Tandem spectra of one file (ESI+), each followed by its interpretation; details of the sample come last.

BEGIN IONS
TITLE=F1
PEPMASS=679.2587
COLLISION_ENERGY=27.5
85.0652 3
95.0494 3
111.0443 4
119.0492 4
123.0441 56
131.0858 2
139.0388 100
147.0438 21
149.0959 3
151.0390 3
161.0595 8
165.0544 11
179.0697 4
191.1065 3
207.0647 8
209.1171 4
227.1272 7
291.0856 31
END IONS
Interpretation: Tentative formulas, best first: C33H43O15+, score 0.86. The first would be C33H42O15 as [M+H]+. If C33H43O15+: fragment formulas: 291.0856 C15H15O6+, 227.1272 C12H19O4+, 207.0647 C11H11O4+, 165.0544 C9H9O3+, 161.0595 C10H9O2+, 147.0438 C9H7O2+, 139.0388 C7H7O3+, 123.0441 C7H7O2+, 119.0492 C8H7O+. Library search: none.

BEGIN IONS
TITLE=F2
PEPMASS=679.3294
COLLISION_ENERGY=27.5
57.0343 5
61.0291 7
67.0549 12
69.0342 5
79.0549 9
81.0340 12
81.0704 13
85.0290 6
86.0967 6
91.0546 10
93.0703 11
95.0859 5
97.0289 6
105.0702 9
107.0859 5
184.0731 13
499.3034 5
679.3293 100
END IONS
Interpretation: Small ions: 107.0859 C8H11+, 105.0702 C8H9+, 97.0289 C5H5O2+, 95.0859 C7H11+, 93.0703 C7H9+, 91.0546 C7H7+, 86.0967 C5H12N+, 85.0290 C4H5O2+, 81.0704 C6H9+, 81.0340 C5H5O+, 79.0549 C6H7+, 69.0342 C4H5O+, 67.0549 C5H7+, 61.0291 C2H5O2+. No confident formula. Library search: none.

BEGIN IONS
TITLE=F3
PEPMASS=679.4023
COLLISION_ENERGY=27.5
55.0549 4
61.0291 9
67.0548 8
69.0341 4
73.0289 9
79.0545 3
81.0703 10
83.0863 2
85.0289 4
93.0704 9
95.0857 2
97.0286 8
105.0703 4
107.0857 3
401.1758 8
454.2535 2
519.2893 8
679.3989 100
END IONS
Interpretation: Small ions: 107.0857 C8H11+, 105.0703 C8H9+, 97.0286 C5H5O2+, 95.0857 C7H11+, 93.0704 C7H9+, 85.0289 C4H5O2+, 83.0863 C6H11+, 81.0703 C6H9+, 79.0545 C6H7+, 73.0289 C3H5O2+, 69.0341 C4H5O+, 67.0548 C5H7+, 61.0291 C2H5O2+, 55.0549 C4H7+. No confident formula. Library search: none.

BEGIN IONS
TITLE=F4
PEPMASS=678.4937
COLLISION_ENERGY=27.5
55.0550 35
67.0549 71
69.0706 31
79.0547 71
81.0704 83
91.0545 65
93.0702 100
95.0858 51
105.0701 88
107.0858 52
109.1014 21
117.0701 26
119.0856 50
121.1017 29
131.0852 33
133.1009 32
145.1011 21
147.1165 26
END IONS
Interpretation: Tentative formulas, best first: C39H68NO8+, score 0.83. If C39H68NO8+: main product ions: 147.1165 C11H15+, 145.1011 C11H13+, 133.1009 C10H13+, 131.0852 C10H11+, 121.1017 C9H13+, 119.0856 C9H11+, 117.0701 C9H9+, 109.1014 C8H13+, 107.0858 C8H11+, 105.0701 C8H9+, 95.0858 C7H11+, 93.0702 C7H9+, 91.0545 C7H7+, 81.0704 C6H9+, 79.0547 C6H7+, 69.0706 C5H9+, 67.0549 C5H7+, 55.0550 C4H7+. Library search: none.

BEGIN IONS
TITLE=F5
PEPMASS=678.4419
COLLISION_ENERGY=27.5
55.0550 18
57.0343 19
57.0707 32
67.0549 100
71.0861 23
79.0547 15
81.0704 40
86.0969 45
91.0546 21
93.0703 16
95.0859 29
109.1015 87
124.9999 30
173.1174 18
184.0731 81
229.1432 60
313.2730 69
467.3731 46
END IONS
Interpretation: Small ions: 173.1174 C9H17O3+, 109.1015 C8H13+, 95.0859 C7H11+, 93.0703 C7H9+, 91.0546 C7H7+, 86.0969 C5H12N+, 81.0704 C6H9+, 79.0547 C6H7+, 71.0861 C5H11+, 67.0549 C5H7+, 57.0707 C4H9+. No confident formula. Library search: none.

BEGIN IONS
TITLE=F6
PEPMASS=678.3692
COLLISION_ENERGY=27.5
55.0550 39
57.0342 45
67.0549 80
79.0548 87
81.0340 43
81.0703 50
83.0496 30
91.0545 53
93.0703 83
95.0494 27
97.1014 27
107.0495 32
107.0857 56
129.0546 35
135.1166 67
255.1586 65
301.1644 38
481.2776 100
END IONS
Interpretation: Best ion formula, uncertain: C32H56NO14+. Confidence 0.81.
Fragment ions: 55.0550 C4H7+; 57.0342 C3H5O+; 67.0549 C5H7+; 79.0548 C6H7+; 81.0340 C5H5O+; 81.0703 C6H9+; 83.0496 C5H7O+; 91.0545 C7H7+; 93.0703 C7H9+; 95.0494 C6H7O+; 97.1014 C7H13+; 107.0495 C7H7O+; 107.0857 C8H11+; 129.0546 C6H9O3+; 135.1166 C10H15+; 255.1586 C14H23O4+; 301.1644 C15H25O6+

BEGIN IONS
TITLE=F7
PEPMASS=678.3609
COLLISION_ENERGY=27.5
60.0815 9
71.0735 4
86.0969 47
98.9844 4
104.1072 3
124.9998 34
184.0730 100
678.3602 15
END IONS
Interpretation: Best ion formula, uncertain: C32H57NO12P+. Confidence 0.66.
Fragment ions: 60.0815 C3H10N+; 86.0969 C5H12N+; 124.9998 C2H6O4P+; 184.0730 C5H15NO4P+; 678.3602 C32H57NO12P+ precursor

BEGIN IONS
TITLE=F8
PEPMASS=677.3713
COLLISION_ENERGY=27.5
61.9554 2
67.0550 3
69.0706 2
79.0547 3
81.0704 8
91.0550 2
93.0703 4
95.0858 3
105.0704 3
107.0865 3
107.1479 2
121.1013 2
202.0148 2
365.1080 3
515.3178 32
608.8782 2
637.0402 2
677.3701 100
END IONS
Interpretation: Losses from the precursor: C6H10O5 to 515.3178. Small ions: 121.1013 C9H13+, 105.0704 C8H9+, 95.0858 C7H11+, 93.0703 C7H9+, 91.0550 C7H7+, 81.0704 C6H9+, 79.0547 C6H7+, 69.0706 C5H9+, 67.0550 C5H7+. No confident formula. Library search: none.

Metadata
Organism listed for the study: Cercis glabra
Acquired on: Q Exactive
Project: Reference metabolome of Cercis glabra, several tissues, redundant spectra removed
